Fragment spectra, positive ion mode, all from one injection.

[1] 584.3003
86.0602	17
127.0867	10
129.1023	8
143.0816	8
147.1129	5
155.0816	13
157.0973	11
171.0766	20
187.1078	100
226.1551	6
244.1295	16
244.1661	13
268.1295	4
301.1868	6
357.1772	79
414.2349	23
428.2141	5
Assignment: Low-mass fragments fit 171.0766 C7H11N2O3+, 157.0973 C7H13N2O2+, 155.0816 C7H11N2O2+, 143.0816 C6H11N2O2+, 129.1023 C6H13N2O+, 127.0867 C6H11N2O+, 86.0602 C4H8NO+. Formula: undetermined. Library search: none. Retention time: 46 s.

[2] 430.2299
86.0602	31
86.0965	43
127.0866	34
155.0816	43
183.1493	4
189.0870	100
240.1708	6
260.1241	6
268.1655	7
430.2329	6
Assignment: Ion C18H32N5O7+, likely [M+H]+ of C18H31N5O7; structure open. Class: Polypeptides. Estimated probability 0.76. Retention time: 46 s.
Possible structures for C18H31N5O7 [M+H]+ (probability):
  0.07 CC(C)CC(NC(=O)C1CCCN1C(=O)CN)C(=O)NCC(=O)NC(CO)C(=O)O
  0.04 CCC(C)C(NC(=O)C1CCCN1C(=O)CN)C(=O)NCC(=O)NC(CO)C(=O)O
  0.89 not listed
Annotated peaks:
  m/z 430.2329 C18H32N5O7+ (precursor)
  m/z 268.1655 C13H22N3O3+ (C5H10N2O4 lost)
  m/z 260.1241 C10H18N3O5+ (C8H14N2O2 lost)
  m/z 240.1708 C12H22N3O2+ (C6H10N2O5 lost)
  m/z 189.0870 C7H13N2O4+
  m/z 183.1493 C10H19N2O+
  m/z 155.0816 C7H11N2O2+
  m/z 127.0866 C6H11N2O+
  m/z 86.0965 C5H12N+
  m/z 86.0602 C4H8NO+

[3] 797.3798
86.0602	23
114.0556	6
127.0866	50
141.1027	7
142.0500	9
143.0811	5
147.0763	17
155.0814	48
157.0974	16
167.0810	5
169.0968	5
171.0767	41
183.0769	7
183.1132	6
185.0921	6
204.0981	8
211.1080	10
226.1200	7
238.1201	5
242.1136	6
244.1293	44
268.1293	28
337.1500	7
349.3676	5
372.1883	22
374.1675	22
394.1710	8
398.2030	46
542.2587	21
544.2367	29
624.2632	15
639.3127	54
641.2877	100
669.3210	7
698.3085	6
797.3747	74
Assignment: Ion C33H53N10O13+, likely [M+H]+ of C33H52N10O13; structure open. A better scan would help confirm this. Estimated probability 0.70. Retention time: 47 s.
Annotated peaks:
  m/z 797.3747 C33H53N10O13+ (precursor)
  m/z 698.3085 C28H44N9O12+ (C5H9NO lost)
  m/z 544.2367 C21H34N7O10+
  m/z 268.1293 C12H18N3O4+
  m/z 244.1293 C10H18N3O4+
  m/z 242.1136 C10H16N3O4+
  m/z 211.1080 C10H15N2O3+
  m/z 204.0981 C7H14N3O4+
  m/z 185.0921 C8H13N2O3+
  m/z 183.1132 C9H15N2O2+
  m/z 183.0769 C8H11N2O3+
  m/z 171.0767 C7H11N2O3+
  m/z 169.0968 C8H13N2O2+
  m/z 167.0810 C8H11N2O2+
  m/z 157.0974 C7H13N2O2+
  m/z 155.0814 C7H11N2O2+
  m/z 147.0763 C5H11N2O3+
  m/z 143.0811 C6H11N2O2+
  m/z 142.0500 C6H8NO3+
  m/z 141.1027 C7H13N2O+
  m/z 127.0866 C6H11N2O+
  m/z 114.0556 C5H8NO2+
  m/z 86.0602 C4H8NO+

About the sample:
Sample origin: Bacillus amyloliquefaciens
Instrument: Q Exactive
Preparation in this study: Agar sections of colonies extracted; UHPLC C18 (Kinetex 50x2 mm) with water/acetonitrile formic acid gradient; Q Exactive positive mode DDA MS/MS.
Run details: time: 48 h; genotype: wild type; treatment: monoculture; medium: King's B agar; strain: FZB42
Title: PCL1606-amyloliquefaciens defin
Tags: bacterial interactions
